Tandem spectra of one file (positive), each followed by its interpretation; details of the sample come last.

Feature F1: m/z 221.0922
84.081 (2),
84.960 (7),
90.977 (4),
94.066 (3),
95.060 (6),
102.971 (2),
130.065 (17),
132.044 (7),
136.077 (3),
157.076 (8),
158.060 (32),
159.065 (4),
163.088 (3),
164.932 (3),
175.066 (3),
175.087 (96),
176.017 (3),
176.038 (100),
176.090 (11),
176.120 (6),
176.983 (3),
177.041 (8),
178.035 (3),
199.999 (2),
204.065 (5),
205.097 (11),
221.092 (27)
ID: The ion is C11H13N2O3+. Estimated probability 0.96. Eluted at 27 s.

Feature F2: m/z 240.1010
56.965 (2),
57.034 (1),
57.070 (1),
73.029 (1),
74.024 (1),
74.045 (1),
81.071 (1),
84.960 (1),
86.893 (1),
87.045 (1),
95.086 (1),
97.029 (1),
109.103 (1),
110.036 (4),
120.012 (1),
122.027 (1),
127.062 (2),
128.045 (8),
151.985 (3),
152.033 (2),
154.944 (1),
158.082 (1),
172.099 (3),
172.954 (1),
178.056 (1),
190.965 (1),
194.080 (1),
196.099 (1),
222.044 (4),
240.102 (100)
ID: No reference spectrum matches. Formula: undetermined. Small ions: 87.045 C4H7O2+, 81.071 C6H9+, 74.024 C2H4NO2+, 57.070 C4H9+, 57.034 C3H5O+. Eluted at 26 s.

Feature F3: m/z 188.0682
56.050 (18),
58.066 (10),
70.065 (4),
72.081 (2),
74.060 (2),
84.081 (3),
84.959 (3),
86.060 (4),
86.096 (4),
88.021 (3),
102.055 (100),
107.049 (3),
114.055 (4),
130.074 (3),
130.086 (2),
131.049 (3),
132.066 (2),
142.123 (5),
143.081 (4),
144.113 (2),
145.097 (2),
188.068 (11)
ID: Tentative composition C9H11NNaO2+. This spectrum alone may not be enough to confirm it. Estimated probability 0.70. Eluted at 28 s.
Candidates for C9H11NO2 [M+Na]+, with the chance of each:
- Phenylalanine, NC(Cc1ccccc1)C(=O)O, p=29%
- 3-amino-3-phenylpropionic acid, NC(CC(=O)O)c1ccccc1, p=10%
- other, p=61%

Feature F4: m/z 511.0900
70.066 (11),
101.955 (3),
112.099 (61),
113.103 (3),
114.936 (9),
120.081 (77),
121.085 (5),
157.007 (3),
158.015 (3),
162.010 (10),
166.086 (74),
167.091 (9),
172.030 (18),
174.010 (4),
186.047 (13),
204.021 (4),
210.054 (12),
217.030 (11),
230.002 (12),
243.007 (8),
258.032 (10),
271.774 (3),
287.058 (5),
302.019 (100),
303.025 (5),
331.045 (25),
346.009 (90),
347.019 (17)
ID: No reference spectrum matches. Formula: undetermined. Small ions: 120.081 C8H10N+, 70.066 C4H8N+. Eluted at 28 s.

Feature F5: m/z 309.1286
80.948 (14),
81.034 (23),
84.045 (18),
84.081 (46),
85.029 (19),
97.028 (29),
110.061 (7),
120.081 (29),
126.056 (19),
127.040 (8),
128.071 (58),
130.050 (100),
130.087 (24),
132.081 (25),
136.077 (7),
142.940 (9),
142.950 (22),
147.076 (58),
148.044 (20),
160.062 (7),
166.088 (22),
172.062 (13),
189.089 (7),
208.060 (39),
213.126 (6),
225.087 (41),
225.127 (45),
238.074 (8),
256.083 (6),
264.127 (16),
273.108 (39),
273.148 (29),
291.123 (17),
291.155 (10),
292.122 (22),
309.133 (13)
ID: Ion C11H21N2O8+, likely [M+H]+ of C11H20N2O8; structure open. A better scan would help confirm this. Estimated probability 0.91. Eluted at 24 s.
Candidates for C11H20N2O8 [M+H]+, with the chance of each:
- NC(=O)CCC(NCC(=O)C(O)C(O)C(O)CO)C(=O)O, p=43%
- other, p=57%

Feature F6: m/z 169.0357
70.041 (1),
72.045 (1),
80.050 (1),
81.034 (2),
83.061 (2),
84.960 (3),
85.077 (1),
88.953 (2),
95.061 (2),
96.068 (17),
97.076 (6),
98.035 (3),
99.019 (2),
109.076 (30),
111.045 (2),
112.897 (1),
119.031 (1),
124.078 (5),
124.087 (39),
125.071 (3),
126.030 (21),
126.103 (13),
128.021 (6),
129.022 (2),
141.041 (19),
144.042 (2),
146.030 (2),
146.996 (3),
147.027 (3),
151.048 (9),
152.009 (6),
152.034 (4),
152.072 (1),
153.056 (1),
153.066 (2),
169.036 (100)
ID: The ion is C5H5N4O3+. Eluted at 24 s.

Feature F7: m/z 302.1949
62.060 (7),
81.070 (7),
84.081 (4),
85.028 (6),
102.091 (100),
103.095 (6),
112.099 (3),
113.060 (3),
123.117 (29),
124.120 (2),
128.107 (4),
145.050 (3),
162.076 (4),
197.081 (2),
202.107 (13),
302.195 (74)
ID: [M+H]+ of C15H27NO5; a weak lead is CC1(C)CC(OC(=O)CCC(=O)O)CC(C)(C)N1CCO or something close to it. Estimated probability 0.51. Eluted at 29 s.
Candidates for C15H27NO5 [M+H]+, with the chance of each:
- CC1(C)CC(O)CC(C)(C)N1CCOC(=O)CCC(=O)O, p=30%
- CC1(C)CC(OC(=O)CCC(=O)O)CC(C)(C)N1CCO, p=30%
- other, p=40%

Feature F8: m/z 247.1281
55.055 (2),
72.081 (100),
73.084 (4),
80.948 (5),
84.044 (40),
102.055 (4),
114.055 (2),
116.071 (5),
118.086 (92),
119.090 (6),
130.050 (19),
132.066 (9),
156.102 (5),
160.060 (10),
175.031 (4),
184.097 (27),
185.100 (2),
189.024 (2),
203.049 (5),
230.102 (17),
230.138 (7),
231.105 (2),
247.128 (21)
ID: [M+H]+ of C10H18N2O5; best candidate, uncertain: gamma-glutamylvaline, CC(C)C(NC(=O)CCC(N)C(=O)O)C(=O)O. Likely class: Carboxylic acids and derivatives. Estimated probability 0.69. Eluted at 26 s.
Candidates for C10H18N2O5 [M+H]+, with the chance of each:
- gamma-glutamylvaline, CC(C)C(NC(=O)CCC(N)C(=O)O)C(=O)O, p=69%
- 2-amino-5-[[(1S)-1-carboxybutyl]amino]-5-oxopentanoic acid, CCCC(NC(=O)CCC(N)C(=O)O)C(=O)O, p=4%
- other, p=27%

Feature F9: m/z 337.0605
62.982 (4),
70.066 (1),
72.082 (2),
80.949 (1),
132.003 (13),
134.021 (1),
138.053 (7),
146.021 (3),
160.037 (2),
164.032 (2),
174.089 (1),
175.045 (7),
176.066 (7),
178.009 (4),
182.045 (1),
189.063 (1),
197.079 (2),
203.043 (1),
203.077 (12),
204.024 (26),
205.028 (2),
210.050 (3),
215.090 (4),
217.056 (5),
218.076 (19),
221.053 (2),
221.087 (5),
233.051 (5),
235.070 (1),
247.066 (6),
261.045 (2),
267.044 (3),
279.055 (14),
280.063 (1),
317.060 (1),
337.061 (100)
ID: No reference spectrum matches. Ranked ion formulas (unconfirmed): C13H13N4O5S+ 0.10. Small ions: 72.082 C4H10N+, 70.066 C4H8N+. Eluted at 26 s.

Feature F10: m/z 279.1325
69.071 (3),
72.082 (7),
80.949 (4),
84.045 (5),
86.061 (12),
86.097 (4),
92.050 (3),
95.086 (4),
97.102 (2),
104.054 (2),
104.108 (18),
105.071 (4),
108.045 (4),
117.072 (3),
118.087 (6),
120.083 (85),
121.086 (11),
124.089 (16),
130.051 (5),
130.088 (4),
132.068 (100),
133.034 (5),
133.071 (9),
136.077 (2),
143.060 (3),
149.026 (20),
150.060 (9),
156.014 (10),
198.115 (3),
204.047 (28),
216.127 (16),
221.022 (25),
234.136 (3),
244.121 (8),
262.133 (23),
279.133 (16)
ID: [M+H]+ of C14H18N2O4; probably NC(Cc1ccccc1)C(=O)N1CC(O)CC1C(=O)O or a near isomer. Eluted at 31 s.

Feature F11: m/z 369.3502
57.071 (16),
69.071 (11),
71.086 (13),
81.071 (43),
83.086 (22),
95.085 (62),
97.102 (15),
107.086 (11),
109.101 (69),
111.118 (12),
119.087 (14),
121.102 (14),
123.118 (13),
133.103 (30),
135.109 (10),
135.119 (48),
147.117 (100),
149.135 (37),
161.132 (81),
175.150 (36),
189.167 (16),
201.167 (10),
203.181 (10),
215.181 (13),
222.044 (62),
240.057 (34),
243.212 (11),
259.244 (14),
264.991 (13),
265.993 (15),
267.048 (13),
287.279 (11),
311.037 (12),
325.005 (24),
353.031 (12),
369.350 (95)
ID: The ion is C27H45+. Likely class: Steroids and steroid derivatives. A better scan would help confirm this. Estimated probability 0.98. Eluted at 29 s.
Candidates, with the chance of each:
- Cholestan-3-One, CC(C)CCCC(C)C1CCC2C3CCC4CC(=O)CCC4(C)C3CCC12C as [M+H-H2O]+, p=16%
- 5-beta-cholestan-3-beta,6-beta-diol, CC(C)CCCC(C)C1CCC2C3CC(O)C4CC(O)CCC4(C)C3CCC12C as [M+H-2H2O]+, p=6%
- 5beta-cholestane-3alpha,7alpha-diol, CC(C)CCCC(C)C1CCC2C3C(O)CC4CC(O)CCC4(C)C3CCC12C as [M+H-2H2O]+, p=6%
- 5alpha-Hydroxycholesterol, CC(C)CCCC(C)C1CCC2C3CCC4(O)CC(O)CCC4(C)C3CCC12C as [M+H-2H2O]+, p=5%
- CC(C)CCCC(C)C1CCC2C3CCC4CC(O)CC(O)C4(C)C3CCC12C as [M+H-2H2O]+, p=5%
- other, p=62%

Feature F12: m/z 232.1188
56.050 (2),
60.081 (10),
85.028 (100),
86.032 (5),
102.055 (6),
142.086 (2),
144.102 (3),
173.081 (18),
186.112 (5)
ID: Tentative composition C10H18NO5+. Estimated probability 0.77. Eluted at 31 s.

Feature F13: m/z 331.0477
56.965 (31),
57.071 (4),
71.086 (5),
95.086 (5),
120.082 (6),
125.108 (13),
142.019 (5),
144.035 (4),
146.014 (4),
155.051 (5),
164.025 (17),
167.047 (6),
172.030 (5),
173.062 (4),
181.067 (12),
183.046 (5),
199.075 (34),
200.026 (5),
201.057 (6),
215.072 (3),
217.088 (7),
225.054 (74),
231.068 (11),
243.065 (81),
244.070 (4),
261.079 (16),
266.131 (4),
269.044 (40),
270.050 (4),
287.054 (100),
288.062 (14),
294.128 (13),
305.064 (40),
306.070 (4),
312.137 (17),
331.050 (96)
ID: Probably not a sample metabolite as such: calcium adduct ion, CaC15H15O6+. A better scan would help confirm this. Estimated probability 0.73. Eluted at 31 s.

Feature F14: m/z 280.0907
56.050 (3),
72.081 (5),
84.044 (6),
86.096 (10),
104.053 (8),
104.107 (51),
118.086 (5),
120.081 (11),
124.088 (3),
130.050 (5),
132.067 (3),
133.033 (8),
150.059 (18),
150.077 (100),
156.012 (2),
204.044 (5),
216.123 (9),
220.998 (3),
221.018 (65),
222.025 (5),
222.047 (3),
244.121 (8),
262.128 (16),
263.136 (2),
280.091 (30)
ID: The ion is C8H20NNaO6P+. Eluted at 27 s.

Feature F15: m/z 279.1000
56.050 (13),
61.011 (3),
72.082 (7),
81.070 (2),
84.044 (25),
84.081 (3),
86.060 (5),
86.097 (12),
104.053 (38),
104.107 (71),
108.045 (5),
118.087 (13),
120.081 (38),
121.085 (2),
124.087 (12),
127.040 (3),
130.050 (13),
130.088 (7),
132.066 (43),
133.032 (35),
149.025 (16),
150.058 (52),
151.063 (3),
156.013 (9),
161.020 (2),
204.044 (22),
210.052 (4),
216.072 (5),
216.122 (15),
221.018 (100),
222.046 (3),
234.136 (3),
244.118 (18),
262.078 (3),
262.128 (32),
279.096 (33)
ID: The ion is C10H19N2O5S+. Likely class: Carboxylic acids and derivatives. Estimated probability 1.00. Eluted at 29 s.

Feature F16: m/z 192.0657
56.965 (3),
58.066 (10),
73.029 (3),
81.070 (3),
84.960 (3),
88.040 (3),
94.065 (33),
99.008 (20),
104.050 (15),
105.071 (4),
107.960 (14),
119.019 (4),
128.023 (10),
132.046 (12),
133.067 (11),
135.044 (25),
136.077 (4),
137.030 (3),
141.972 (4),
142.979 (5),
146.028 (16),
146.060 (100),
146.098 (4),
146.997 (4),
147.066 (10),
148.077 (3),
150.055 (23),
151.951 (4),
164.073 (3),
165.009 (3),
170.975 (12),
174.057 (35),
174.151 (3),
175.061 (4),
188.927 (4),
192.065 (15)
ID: The ion is C10H10NO3+. A better scan would help confirm this. Estimated probability 0.97. Eluted at 30 s.

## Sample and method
Species: Homo sapiens
Instrument: Q Exactive
Preparation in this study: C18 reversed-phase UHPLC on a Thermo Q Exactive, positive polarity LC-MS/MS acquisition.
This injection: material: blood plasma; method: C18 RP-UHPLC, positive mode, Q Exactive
Title: ONR HumanStudy
Keywords: Sleep
